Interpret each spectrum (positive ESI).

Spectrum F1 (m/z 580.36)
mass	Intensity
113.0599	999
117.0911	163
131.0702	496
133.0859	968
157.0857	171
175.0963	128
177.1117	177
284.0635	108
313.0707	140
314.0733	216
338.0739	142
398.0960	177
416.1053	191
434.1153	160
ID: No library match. No confident formula. By mass alone: 157.0857 C8H13O3+, 133.0859 C6H13O3+, 131.0702 C6H11O3+, 117.0911 C6H13O2+, 113.0599 C6H9O2+. Observed at 2.5 min.

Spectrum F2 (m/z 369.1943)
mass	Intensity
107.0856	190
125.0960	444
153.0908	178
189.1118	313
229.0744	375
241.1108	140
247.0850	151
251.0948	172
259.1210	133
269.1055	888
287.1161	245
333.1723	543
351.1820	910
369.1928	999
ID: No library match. No confident formula. By mass alone: 125.0960 C8H13O+, 107.0856 C8H11+. Observed at 3.8 min.

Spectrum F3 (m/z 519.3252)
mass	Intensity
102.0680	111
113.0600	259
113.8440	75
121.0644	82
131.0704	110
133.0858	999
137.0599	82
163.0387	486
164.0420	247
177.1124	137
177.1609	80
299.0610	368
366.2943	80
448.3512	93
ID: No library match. No confident formula. By mass alone: 137.0599 C8H9O2+, 133.0858 C6H13O3+, 131.0704 C6H11O3+, 113.0600 C6H9O2+. Observed at 3.1 min.

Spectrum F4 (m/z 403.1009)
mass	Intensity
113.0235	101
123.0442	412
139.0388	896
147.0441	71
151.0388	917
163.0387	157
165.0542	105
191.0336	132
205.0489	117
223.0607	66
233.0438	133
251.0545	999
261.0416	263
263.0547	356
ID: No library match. No confident formula. By mass alone: 139.0388 C7H7O3+, 123.0442 C7H7O2+, 113.0235 C5H5O3+. Observed at 2.3 min.

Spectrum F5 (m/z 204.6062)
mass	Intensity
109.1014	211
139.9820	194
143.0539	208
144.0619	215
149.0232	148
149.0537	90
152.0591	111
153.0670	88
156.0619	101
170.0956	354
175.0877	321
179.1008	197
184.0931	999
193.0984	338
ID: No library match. No confident formula. Observed at 4.1 min.

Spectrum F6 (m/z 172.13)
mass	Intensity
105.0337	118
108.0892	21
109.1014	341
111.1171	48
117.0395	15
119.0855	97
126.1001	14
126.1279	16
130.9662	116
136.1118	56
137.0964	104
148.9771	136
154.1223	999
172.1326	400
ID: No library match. No confident formula. Observed at 3.6 min.

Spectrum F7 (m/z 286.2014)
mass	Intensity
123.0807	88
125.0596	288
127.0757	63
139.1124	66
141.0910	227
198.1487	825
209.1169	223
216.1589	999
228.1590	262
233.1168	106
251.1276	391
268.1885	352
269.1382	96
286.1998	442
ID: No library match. No confident formula. By mass alone: 141.0910 C8H13O2+, 127.0757 C7H11O2+, 125.0596 C7H9O2+, 123.0807 C8H11O+. Observed at 2.0 min.

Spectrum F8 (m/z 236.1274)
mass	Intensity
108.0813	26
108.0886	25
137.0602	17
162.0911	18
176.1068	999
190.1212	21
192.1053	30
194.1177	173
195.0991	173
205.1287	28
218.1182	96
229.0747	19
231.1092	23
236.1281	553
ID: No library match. No confident formula. Observed at 3.3 min.

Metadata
Organisms in the study include: Homo sapiens, Felis catus
Acquired on: qExactive
Extract: 70% methanol swab extract
Method: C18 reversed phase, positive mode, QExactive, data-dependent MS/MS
Title: Fermentation Festival Samples GNPS
